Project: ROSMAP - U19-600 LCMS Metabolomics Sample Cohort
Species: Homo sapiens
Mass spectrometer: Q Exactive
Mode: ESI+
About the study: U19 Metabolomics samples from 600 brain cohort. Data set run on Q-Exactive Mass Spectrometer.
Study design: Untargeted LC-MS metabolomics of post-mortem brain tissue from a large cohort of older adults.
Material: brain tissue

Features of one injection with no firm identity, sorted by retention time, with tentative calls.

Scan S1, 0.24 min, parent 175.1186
TOP [above 50% of base peak]: [60.0562, 70.0656 [C4H8N+ loss of C2H7N3O2], 116.0706 [C5H10NO2+ loss of CH5N3], 175.1185 [precursor]]
HIGH [20-50%]: [130.0973 [C5H12N3O+ loss of CH3NO], 158.0920 [C6H12N3O2+ loss of NH3]]
MID [5-20%]: [72.0813 [C4H10N+ loss of C2H5N3O2], 112.0870 [C5H10N3+ loss of CH5NO2], 134.0186]
LOW [below 5%]: [71.0690, 86.9933, 113.0710, 115.0866, 117.0739, 157.1080 [C6H13N4O+ loss of H2O], 159.0760]
[M+H]+ of C6H14N4O2; best candidate, uncertain: Arginine, NC(N)=NCCCC(N)C(=O)O. Confidence 0.69.
Structure candidates for C6H14N4O2 [M+H]+, most likely first: Arginine, NC(N)=NCCCC(N)C(=O)O, p=0.69 | something else, p=0.31

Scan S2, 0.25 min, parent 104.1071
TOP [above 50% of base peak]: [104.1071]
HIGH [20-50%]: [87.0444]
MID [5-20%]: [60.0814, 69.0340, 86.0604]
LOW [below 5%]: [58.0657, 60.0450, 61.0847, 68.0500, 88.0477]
Composition C5H14NO+; not identified further.

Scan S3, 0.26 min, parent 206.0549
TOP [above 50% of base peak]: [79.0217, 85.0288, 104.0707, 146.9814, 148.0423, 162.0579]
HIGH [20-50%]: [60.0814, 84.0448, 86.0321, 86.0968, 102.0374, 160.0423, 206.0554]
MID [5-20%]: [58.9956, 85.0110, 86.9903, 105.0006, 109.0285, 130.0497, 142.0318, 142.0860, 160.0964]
Best ion formula, uncertain: C5H14NNaO4P+. This scan alone may not settle the call. Some main peaks are unassigned, so the spectrum may be mixed.

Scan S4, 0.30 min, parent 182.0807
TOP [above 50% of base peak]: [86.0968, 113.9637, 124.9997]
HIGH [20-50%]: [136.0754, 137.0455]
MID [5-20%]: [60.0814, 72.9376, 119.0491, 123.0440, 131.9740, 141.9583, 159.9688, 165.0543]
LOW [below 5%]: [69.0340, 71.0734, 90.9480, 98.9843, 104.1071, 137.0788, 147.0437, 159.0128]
Composition C9H12NO3+; not identified further.

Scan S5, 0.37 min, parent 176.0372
TOP [above 50% of base peak]: [88.0396 [C3H6NO2+ loss of C3H4OS], 134.0445]
HIGH [20-50%]: [74.0241 [C2H4NO2+ loss of C4H6OS], 84.0448 [C4H6NO+ loss of C2H4O2S], 116.0342 [C4H6NO3+ loss of C2H4S], 130.0319 [C5H8NOS+ loss of CH2O2], 176.0372 [precursor]]
MID [5-20%]: [58.9956 [C2H3S+ loss of C4H7NO3], 70.0293 [C3H4NO+ loss of C3H6O2S], 86.0062 [C3H4NS+ loss of C3H6O3], 86.9902 [C3H3OS+ loss of C3H7NO2], 102.0373 [C4H8NS+ loss of C2H2O3], 105.0006 [C3H5O2S+ loss of C3H5NO], 112.0216 [C5H6NS+ loss of CH2O2 + H2O], 130.0497 [C5H8NO3+ loss of CH2S], 135.0478, 148.0423 [C5H10NO2S+ loss of CO], 158.0444]
LOW [below 5%]: [72.0449, 89.0430, 132.0112, 158.0268 [C6H8NO2S+ loss of H2O]]
Best ion formula, uncertain: C6H10NO3S+. Likely class: Carboxylic acids and derivatives. Confidence 0.75.

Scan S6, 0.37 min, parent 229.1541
TOP [above 50% of base peak]: [229.1541 [precursor]]
MID [5-20%]: [70.0657 [C4H8N+ pyrrolinium (proline/pyrrolidine immonium)], 142.0860 [C7H12NO2+ loss of C4H9NO]]
LOW [below 5%]: [58.0657 [C3H8N+ loss of C8H13NO3], 60.0814 [C3H10N+ protonated trimethylamine], 86.0604 [C4H8NO+ loss of C7H13NO2], 86.0968 [C5H12N+ loss of C6H9NO3], 97.0287, 98.0602 [C5H8NO+ loss of C6H13NO2], 114.0550 [C5H8NO2+ loss of C6H13NO], 124.0756 [C7H10NO+ loss of C4H11NO2], 143.0893, 170.0807 [C8H12NO3+ loss of C3H9N]]
[M]+ of C11H21N2O3, probably Tmap, CC(C(=O)N1CCCC1C(=O)[O-])[N+](C)(C)C. Confidence 0.70.
Structure candidates for C11H20N2O3 [M]+, most likely first: Tmap, CC(C(=O)N1CCCC1C(=O)[O-])[N+](C)(C)C, p=0.70 | something else, p=0.30

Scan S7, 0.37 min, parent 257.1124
TOP [above 50% of base peak]: [257.1125 [precursor]]
HIGH [20-50%]: [108.0445 [C6H6NO+ loss of C5H11NO4], 125.0708 [C6H9N2O+ loss of C5H8O4], 240.0861 [C11H14NO5+ loss of NH3]]
MID [5-20%]: [82.0655 [C5H8N+ loss of C6H9NO5], 104.1071 [C5H14NO+ loss of C6H3NO4], 149.0231 [C8H5O3+ loss of C3H12N2O2], 241.0896]
LOW [below 5%]: [56.0502, 69.0341, 80.0499, 86.0968, 97.0287 [C5H5O2+ loss of C6H12N2O3], 98.0602, 109.0478, 115.0391, 124.9997, 126.0741, 126.0787, 184.0729, 192.0650]
[M+H]+ of C11H16N2O5; best candidate, uncertain: 1-(beta-Ribofuranosyl)-1,4-dihydronicotinamide, NC(=O)C1=CN(C2OC(CO)C(O)C2O)C=CC1. Likely class: Organooxygen compounds. Confidence 0.53.
Structure candidates for C11H16N2O5 [M+H]+, most likely first: 1-(beta-Ribofuranosyl)-1,4-dihydronicotinamide, NC(=O)C1=CN(C2OC(CO)C(O)C2O)C=CC1, p=0.53 | O=C(NC1OC(CO)C(O)C1O)C1=CN=CCC1, p=0.04 | something else, p=0.43

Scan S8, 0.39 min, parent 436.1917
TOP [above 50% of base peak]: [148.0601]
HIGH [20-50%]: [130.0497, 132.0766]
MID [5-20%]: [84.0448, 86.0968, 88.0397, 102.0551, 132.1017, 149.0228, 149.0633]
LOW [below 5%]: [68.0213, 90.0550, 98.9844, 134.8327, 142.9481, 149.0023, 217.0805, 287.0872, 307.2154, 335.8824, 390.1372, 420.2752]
By mass alone: 132.1017 C6H14NO2+, 130.0497 C5H8NO3+, 102.0551 C4H8NO2+, 88.0397 C3H6NO2+, 86.0968 C5H12N+, 84.0448 C4H6NO+.

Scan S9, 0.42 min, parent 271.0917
TOP [above 50% of base peak]: [152.0703 [C8H10NO2+ loss of C3H5NO4]]
HIGH [20-50%]: [139.0499 [C6H7N2O2+ loss of C5H8O4], 176.0941 [C10H12N2O+•]]
MID [5-20%]: [70.0657 [C4H8N+], 84.0812 [C5H10N+ loss of C6H5NO6], 134.0598 [C8H8NO+ loss of C3H7NO5], 140.0341 [C6H6NO3+ loss of C5H9NO3], 150.0546 [C8H8NO2+ loss of C3H7NO4], 153.0736, 175.0863 [C10H11N2O+ loss of CH4O5], 175.1186, 219.0759, 227.0843, 237.0865]
LOW [below 5%]: [97.0286, 137.0455, 140.0531, 149.0705, 163.0862, 166.0734, 173.1282, 220.0830]
Best ion formula, uncertain: C11H15N2O6+. Confidence 0.50.

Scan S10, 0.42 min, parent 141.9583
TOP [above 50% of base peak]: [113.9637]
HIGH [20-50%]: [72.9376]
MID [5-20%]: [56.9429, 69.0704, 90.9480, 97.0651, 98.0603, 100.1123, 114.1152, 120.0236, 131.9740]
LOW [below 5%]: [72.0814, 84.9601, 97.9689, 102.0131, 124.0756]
Likely inorganic or metal-containing ion. Confidence 0.80.

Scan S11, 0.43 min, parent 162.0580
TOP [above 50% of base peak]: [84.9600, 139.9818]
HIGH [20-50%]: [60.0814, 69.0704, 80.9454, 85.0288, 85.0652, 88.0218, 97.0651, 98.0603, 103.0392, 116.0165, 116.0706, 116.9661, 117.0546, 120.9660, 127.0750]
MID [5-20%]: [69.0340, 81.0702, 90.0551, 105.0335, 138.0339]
Ion C6H12NO2S+, likely [M+H]+ of C6H11NO2S; structure open.

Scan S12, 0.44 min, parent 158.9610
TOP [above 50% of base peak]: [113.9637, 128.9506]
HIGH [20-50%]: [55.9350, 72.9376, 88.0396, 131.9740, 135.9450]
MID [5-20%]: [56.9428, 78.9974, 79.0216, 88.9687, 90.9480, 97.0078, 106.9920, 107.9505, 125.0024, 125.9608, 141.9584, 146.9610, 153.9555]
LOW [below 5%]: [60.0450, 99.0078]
Likely inorganic or metal-containing ion. Confidence 0.80.

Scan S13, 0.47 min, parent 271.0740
TOP [above 50% of base peak]: [152.0703 [C8H10NO2+ loss of C3H5NO2S], 271.0739 [precursor]]
HIGH [20-50%]: [176.0941 [C10H12N2O+•]]
MID [5-20%]: [70.0657 [C4H8N+], 134.0598 [C8H8NO+ loss of C3H7NO3S], 150.0546 [C8H8NO2+ loss of C3H7NO2S], 153.0735, 175.0863 [C10H11N2O+ loss of CH4O3S], 219.0759 [C11H11N2O3+ loss of H4OS], 227.0842 [C10H15N2O2S+ loss of CO2], 237.0864 [C11H13N2O4+ loss of H2S]]
LOW [below 5%]: [84.0811, 127.0864 [C6H11N2O+ loss of C5H4O3S], 149.0706 [C8H9N2O+ loss of C3H6O3S], 155.0810, 163.0861, 166.0735, 177.0972, 220.0849, 225.0859, 228.0874]
[M+H]+ of C11H14N2O4S; best candidate, uncertain: Cc1ncc(CO)c(C2NC(C(=O)O)CS2)c1O. Confidence 0.55.
Structure candidates for C11H14N2O4S [M+H]+, most likely first: Cc1ncc(CO)c(C2NC(C(=O)O)CS2)c1O, p=0.55 | Cc1ncc(CO)c(C=NC(CS)C(=O)O)c1O (in silico), p=0.07 | something else, p=0.38

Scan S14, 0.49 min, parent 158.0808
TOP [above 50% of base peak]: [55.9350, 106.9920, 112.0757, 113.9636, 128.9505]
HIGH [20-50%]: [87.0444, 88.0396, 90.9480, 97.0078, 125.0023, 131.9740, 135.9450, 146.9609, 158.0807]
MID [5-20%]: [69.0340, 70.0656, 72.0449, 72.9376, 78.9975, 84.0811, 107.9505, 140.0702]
Ion C7H12NO3+, likely [M+H]+ of C7H11NO3; structure open. Some main peaks are unassigned, so the spectrum may be mixed.

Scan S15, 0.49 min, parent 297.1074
TOP [above 50% of base peak]: [166.0719 [C5H12NO5+ loss of C8H5NO]]
MID [5-20%]: [85.0400 [C3H5N2O+], 88.0396 [C3H6NO2+], 136.0754 [C8H10NO+ loss of C5H7NO5], 152.0563 [C4H10NO5+ loss of C9H7NO], 165.0542 [C9H9O3+ loss of C4H8N2O3], 182.0808 [C9H12NO3+ loss of C4H5NO3], 216.0648 [C12H10NO3+ loss of CH7NO3], 251.1019 [C12H15N2O4+ loss of CH2O2]]
LOW [below 5%]: [119.0490, 123.0441, 147.0435, 167.0561, 167.0752, 183.0843, 191.0811, 237.0861 [C11H13N2O4+ loss of C2H4O2], 262.0701, 297.1074 [precursor]]
Tentatively Aspartyltyrosine, NC(CC(=O)O)C(=O)NC(Cc1ccc(O)cc1)C(=O)O or a related isomer (C13H16N2O6, [M+H]+). Confidence 0.61.
Structure candidates for C13H16N2O6 [M+H]+, most likely first: Aspartyltyrosine, NC(CC(=O)O)C(=O)NC(Cc1ccc(O)cc1)C(=O)O, p=0.61 | NC(CC(=O)NC(Cc1ccc(O)cc1)C(=O)O)C(=O)O, p=0.08 | something else, p=0.31

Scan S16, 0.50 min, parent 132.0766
TOP [above 50% of base peak]: [86.0968, 90.0553 [C3H8NO2+ loss of CH2N2], 132.0765 [precursor]]
HIGH [20-50%]: [103.0544]
MID [5-20%]: [72.9376, 74.0241 [C2H4NO2+ loss of C2H6N2], 88.0396 [C3H6NO2+ loss of CH4N2], 104.0577]
LOW [below 5%]: [69.0704, 87.0556, 87.1001, 91.0586, 113.9637, 114.0662]
[M+H]+ of C4H9N3O2, probably Creatine, CN(CC(=O)O)C(=N)N. Confidence 0.85.
Structure candidates for C4H9N3O2 [M+H]+, most likely first: Creatine, CN(CC(=O)O)C(=N)N, p=0.85 | something else, p=0.15

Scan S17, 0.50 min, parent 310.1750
TOP [above 50% of base peak]: [70.0656 [C4H8N+], 213.1228 [C10H17N2O3+ loss of C5H7NO]]
HIGH [20-50%]: [98.0602 [C5H8NO+], 116.0706 [C5H10NO2+ loss of C10H14N2O2], 120.0807 [C8H10N+ loss of C7H14N2O4], 188.0007, 190.0165, 292.0475, 310.1752 [precursor]]
MID [5-20%]: [126.0549 [C6H8NO2+ loss of C9H16N2O2], 132.0110, 132.0806 [C9H10N+ loss of C6H14N2O4], 136.0755 [C8H10NO+ loss of C7H14N2O3], 144.0111, 172.0059, 195.1123 [C10H15N2O2+ loss of C5H9NO2], 214.1263, 218.0111, 220.0266, 246.0429, 264.1221, 292.1164]
[M+H]+ of C15H23N3O4; probably Pro-Pro-Pro, O=C(O)C1CCCN1C(=O)C1CCCN1C(=O)C1CCCN1 or a near isomer. Confidence 0.73.
Structure candidates for C15H23N3O4 [M+H]+, most likely first: Pro-Pro-Pro, O=C(O)C1CCCN1C(=O)C1CCCN1C(=O)C1CCCN1, p=0.73 | something else, p=0.27

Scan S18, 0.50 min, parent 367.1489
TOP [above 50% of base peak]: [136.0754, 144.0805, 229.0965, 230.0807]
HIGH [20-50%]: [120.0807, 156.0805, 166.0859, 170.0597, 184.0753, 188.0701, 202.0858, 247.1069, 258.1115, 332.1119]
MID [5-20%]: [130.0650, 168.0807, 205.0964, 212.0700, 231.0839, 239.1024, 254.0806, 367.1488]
Losses from the precursor: H2O + NH3 to 332.1119, C6H10O5 to 205.0964. Ranked ion formulas (unconfirmed): C17H23N2O7+ (83% of fragment height). If right, neutral C17H22N2O7, [M+H]+. Under C17H23N2O7+: fragment formulas: 332.1119 C17H18NO6+, 258.1115 C15H16NO3+, 254.0806 C15H12NO3+, 247.1069 C13H15N2O3+, 239.1024 C11H15N2O4+, 230.0807 C13H12NO3+, 229.0965 C13H13N2O2+, 205.0964 C11H13N2O2+, 202.0858 C12H12NO2+, 188.0701 C11H10NO2+, 184.0753 C12H10NO+, 170.0597 C11H8NO+, 168.0807 C12H10N+, 166.0859 C9H12NO2+, 156.0805 C11H10N+, 144.0805 C10H10N+, 136.0754 C8H10NO+, 130.0650 C9H8N+, 120.0807 C8H10N+.

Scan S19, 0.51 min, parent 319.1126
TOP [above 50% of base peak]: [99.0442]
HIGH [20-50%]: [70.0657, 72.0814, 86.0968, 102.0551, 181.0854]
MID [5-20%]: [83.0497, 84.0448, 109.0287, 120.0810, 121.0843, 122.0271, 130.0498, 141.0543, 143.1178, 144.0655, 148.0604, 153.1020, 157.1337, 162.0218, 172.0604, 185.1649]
Ranked ion formulas (unconfirmed): C12H19N2O8+ (73% of fragment height). If right, neutral C12H18N2O8, [M+H]+. Under C12H19N2O8+: main product ions: 181.0854 C10H13O3+, 172.0604 C7H10NO4+, 157.1337 C8H17N2O+, 153.1020 C8H13N2O+, 148.0604 C5H10NO4+, 144.0655 C6H10NO3+, 143.1178 C7H15N2O+, 141.0543 C7H9O3+, 130.0498 C5H8NO3+, 120.0810 C8H10N+, 109.0287 C6H5O2+, 102.0551 C4H8NO2+, 99.0442 C5H7O2+, 86.0968 C5H12N+, 84.0448 C4H6NO+, 83.0497 C5H7O+, 72.0814 C4H10N+, 70.0657 C4H8N+.

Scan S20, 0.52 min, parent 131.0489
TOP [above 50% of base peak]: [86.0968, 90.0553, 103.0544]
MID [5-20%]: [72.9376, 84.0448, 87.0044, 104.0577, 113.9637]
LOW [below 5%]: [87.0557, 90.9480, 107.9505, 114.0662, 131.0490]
Losses from the precursor: CO to 103.0544. By mass alone: 103.0544 C8H7+.

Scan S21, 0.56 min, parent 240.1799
TOP [above 50% of base peak]: [89.0600 [C4H9O2+ loss of C6H17NO3], 195.1223 [C8H19O5+ loss of C2H7N]]
HIGH [20-50%]: [133.0857]
MID [5-20%]: [142.9477, 151.0962 [C6H15O4+ loss of C4H11NO], 170.9135, 177.1117 [C8H17O4+ loss of C2H9NO], 188.9240, 193.9297, 196.1255, 211.9402]
LOW [below 5%]: [70.0657, 90.0634, 107.0704 [C4H11O3+ loss of C6H15NO2], 112.0369, 120.0809, 153.0520, 156.0764, 172.9520, 224.0894, 240.1801 [precursor]]
[M+NH4]+ of C10H22O5, probably 3,6,9,12-Tetraoxatetradecan-1-ol, CCOCCOCCOCCOCCO. Confidence 0.71.
Structure candidates for C10H22O5 [M+NH4]+, most likely first: 3,6,9,12-Tetraoxatetradecan-1-ol, CCOCCOCCOCCOCCO, p=0.71 | something else, p=0.29

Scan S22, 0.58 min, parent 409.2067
TOP [above 50% of base peak]: [129.1021 [C6H13N2O+]]
HIGH [20-50%]: [84.0811 [C5H10N+], 209.0916 [C10H13N2O3+], 226.1177 [C10H16N3O3+ loss of C9H13NO3], 244.1284 [C10H18N3O4+ loss of C9H11NO2]]
MID [5-20%]: [52.9280, 85.0846, 91.0822, 99.9925, 110.0457 [C2H8NO4+], 130.1056, 172.1832, 184.1076 [C8H14N3O2+], 361.1566, 409.2077 [precursor]]
LOW [below 5%]: [62.0264, 63.9077]
[M+H]+ of C19H28N4O6; probably Asp-Lys-Phe, NCCCCC(NC(=O)C(N)CC(=O)O)C(=O)NC(Cc1ccccc1)C(=O)O or a near isomer. Confidence 0.71.
Structure candidates for C19H28N4O6 [M+H]+, most likely first: Asp-Lys-Phe, NCCCCC(NC(=O)C(N)CC(=O)O)C(=O)NC(Cc1ccccc1)C(=O)O, p=0.71 | something else, p=0.29
